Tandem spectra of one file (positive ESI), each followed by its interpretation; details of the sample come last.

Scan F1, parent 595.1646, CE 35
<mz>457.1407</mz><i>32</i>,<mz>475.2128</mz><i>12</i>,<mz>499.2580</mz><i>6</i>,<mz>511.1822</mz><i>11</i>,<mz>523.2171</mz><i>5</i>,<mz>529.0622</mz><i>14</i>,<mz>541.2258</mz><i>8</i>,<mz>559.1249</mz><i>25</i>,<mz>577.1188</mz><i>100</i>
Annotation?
Best ion formula, uncertain: C27H31O15+. A better scan would help confirm this. Some main peaks are unassigned, so the spectrum may be mixed. tR 37.3 min.

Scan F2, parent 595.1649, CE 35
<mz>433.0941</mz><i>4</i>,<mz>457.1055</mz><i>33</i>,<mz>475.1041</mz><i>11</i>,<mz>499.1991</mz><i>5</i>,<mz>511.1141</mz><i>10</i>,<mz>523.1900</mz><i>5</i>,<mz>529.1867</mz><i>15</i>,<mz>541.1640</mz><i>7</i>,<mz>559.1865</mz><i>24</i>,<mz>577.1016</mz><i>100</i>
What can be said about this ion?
Best ion formula, uncertain: C27H31O15+. A better scan would help confirm this. Some main peaks are unassigned, so the spectrum may be mixed. tR 37.6 min.

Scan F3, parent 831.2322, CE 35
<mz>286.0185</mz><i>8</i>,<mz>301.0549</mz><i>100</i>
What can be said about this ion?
Best ion formula, uncertain: C39H43O20+. A better scan would help confirm this. tR 38.1 min.
Annotated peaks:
- 301.0549 = C12H13O9+
Ranked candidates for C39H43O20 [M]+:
- Alatanin 2, COc1cc(-c2[o+]c3cc(O)cc(O)c3cc2OC2OC(COC3OC(CO)C(O)C(O)C3O)C(OC(=O)C=Cc3cc(OC)c(O)c(OC)c3)C(O)C2O)ccc1O (0.17)
- not listed (0.83)

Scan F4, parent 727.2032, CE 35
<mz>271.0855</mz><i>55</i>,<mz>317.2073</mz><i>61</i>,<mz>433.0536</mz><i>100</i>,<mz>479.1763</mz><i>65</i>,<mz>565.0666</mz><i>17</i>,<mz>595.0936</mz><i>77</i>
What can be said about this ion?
Tentative formulas, best first: C27H39N2O21+ (score 0.46, explains 96%). tR 38.3 min.

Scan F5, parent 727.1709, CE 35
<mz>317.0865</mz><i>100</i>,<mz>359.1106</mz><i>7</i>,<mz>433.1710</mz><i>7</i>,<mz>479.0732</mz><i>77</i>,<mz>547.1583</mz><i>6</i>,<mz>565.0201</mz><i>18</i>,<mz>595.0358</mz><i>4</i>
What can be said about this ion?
Tentative formulas, best first: C25H36N4O19P+ (score 0.23, explains 100%). tR 38.4 min.

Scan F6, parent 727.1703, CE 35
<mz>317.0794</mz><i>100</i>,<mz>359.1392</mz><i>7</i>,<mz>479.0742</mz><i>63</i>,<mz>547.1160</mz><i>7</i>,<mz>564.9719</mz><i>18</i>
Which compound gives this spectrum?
Tentative formulas, best first: C25H36N4O19P+ (score 0.25, explains 87%). tR 38.8 min.

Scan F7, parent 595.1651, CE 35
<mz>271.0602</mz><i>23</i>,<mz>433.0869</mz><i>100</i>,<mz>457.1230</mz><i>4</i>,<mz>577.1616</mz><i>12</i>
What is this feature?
Neutral losses: C12H20O10 to 271.0602. Tentative formulas, best first: C22H36N4O9PS2+ (score 0.19, explains 80%). tR 39.0 min.

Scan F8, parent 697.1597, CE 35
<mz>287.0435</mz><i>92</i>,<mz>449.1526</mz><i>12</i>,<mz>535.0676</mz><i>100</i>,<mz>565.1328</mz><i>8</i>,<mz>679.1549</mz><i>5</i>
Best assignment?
Tentative formulas, best first: C24H34N4O18P+ (score 0.34, explains 79%). tR 39.3 min.

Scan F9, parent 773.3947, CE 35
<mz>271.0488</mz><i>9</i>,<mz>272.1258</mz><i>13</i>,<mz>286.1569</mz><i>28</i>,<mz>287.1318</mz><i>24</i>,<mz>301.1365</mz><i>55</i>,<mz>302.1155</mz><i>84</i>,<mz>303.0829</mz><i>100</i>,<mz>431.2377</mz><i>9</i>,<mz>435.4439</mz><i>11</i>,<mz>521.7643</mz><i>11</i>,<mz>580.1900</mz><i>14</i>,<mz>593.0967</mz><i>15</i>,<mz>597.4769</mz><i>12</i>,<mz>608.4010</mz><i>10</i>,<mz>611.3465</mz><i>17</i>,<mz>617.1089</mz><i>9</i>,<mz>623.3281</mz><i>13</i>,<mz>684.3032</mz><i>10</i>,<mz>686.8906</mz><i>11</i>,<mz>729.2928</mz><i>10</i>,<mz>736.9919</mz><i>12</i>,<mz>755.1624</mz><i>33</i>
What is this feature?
Best ion formula, uncertain: C38H61O16+. A better scan would help confirm this. tR 39.5 min.

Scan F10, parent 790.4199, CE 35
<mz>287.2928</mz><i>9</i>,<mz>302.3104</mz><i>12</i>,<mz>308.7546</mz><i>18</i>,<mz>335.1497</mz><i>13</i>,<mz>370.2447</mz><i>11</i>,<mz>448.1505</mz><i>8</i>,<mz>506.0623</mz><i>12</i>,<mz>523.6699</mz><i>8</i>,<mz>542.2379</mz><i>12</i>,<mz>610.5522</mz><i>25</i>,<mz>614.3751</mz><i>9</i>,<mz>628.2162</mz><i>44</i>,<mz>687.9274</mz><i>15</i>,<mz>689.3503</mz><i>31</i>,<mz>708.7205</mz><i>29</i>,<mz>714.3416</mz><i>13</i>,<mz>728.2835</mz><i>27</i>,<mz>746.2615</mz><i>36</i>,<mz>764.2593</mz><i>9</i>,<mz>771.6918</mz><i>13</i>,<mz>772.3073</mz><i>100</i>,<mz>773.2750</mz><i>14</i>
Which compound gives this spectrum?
Best ion formula, uncertain: C38H64NO16+. This ion alone may not settle the call. Some main peaks are unassigned, so the spectrum may be mixed. tR 39.6 min.

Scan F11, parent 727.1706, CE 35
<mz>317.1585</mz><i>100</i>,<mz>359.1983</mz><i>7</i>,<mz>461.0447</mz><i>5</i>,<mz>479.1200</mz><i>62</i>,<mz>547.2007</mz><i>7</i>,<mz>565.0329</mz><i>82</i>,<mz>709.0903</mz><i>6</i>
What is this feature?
Tentative formulas, best first: C25H36N4O19P+ (score 0.21, explains 85%). tR 39.7 min.

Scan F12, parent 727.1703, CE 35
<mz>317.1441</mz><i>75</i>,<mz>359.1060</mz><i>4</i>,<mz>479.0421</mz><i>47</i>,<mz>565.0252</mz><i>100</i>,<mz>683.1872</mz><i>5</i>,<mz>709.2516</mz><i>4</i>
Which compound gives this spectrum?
Tentative formulas, best first: C25H36N4O19P+ (score 0.16, explains 81%). tR 40.1 min.

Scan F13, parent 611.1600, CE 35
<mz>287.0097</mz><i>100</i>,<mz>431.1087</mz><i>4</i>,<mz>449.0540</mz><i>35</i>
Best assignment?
Best ion formula, uncertain: C27H31O16+. A better scan would help confirm this. tR 41.9 min.

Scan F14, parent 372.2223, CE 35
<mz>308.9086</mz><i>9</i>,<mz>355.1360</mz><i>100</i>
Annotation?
Reads as siloxane background ion. A better scan would help confirm this. tR 42.1 min.

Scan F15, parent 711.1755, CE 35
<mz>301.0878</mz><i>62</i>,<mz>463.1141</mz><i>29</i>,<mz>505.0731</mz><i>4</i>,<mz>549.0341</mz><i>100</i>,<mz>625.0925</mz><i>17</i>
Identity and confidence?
Tentative formulas, best first: C25H36N4O18P+ (score 0.21, explains 93%). tR 42.3 min.

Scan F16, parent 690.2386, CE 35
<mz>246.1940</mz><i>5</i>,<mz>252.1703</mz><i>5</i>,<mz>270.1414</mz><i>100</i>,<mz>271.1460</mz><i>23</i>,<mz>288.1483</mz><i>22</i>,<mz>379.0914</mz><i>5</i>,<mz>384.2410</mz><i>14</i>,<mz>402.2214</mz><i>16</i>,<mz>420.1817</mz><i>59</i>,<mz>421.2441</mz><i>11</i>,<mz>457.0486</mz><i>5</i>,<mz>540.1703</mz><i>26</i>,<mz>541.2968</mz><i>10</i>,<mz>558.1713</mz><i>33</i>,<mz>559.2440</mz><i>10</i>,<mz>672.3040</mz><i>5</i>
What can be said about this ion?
Tentative formulas, best first: C25H46N3O15P2+ (score 0.36, explains 97%). tR 43.0 min.

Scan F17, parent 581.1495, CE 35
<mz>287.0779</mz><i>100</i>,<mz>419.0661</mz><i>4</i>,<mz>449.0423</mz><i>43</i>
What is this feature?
Composition C26H29O15+; not identified further. A better scan would help confirm this. tR 43.2 min.

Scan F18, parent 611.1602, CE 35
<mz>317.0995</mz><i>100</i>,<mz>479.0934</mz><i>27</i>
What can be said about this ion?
Composition C27H31O16+; not identified further. A better scan would help confirm this. tR 43.3 min.

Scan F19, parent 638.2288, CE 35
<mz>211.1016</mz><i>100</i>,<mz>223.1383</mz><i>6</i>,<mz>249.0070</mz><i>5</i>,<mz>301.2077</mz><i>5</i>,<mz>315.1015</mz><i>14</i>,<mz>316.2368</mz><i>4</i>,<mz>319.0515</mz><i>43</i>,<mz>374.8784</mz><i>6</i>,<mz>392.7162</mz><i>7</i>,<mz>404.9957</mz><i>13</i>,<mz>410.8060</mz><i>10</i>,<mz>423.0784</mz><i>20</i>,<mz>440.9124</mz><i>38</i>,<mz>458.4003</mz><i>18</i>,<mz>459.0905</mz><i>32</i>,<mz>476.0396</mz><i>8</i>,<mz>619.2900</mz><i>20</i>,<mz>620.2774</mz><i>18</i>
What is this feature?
Best ion formula, uncertain: C26H40NO17+. A better scan would help confirm this. Some main peaks are unassigned, so the spectrum may be mixed. tR 44.0 min.

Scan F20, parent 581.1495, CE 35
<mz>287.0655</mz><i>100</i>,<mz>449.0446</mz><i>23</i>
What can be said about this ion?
Best ion formula, uncertain: C26H29O15+. A better scan would help confirm this. Some main peaks are unassigned, so the spectrum may be mixed. tR 44.2 min.

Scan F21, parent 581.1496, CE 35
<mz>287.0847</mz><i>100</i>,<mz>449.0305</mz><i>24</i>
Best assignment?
Best ion formula, uncertain: C26H29O15+. A better scan would help confirm this. tR 44.2 min.

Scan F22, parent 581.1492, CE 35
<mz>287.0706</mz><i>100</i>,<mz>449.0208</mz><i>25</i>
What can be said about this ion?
Best ion formula, uncertain: C26H29O15+. tR 44.3 min.
Annotated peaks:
- 287.0706 = C19H11O3+

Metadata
Listed for the study as a whole: Petroselinum crispum, blank sample
MS platform: LTQ-FT (Thermo Fisher Scientific)
Sample metadata: organism: Petroselinum crispum; treatment: greenhouse grown; cultivar: Paramount
Project: LC-MS analysis of parsley
